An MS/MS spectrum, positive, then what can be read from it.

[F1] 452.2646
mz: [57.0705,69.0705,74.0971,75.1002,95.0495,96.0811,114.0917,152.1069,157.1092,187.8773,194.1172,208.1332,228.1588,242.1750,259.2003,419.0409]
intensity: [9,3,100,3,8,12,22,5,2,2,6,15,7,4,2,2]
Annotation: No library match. No confident formula. Low-mass fragments fit 114.0917 C6H12NO+, 96.0811 C6H10N+, 95.0495 C6H7O+, 74.0971 C4H12N+, 57.0705 C4H9+. Observed at 5.7 min.

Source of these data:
Source given for the study: environmental samples
Instrument: Q Exactive
Material: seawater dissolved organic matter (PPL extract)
Method: LC-MS/MS positive mode, Q Exactive
Setting: shipboard incubation experiment
Dataset: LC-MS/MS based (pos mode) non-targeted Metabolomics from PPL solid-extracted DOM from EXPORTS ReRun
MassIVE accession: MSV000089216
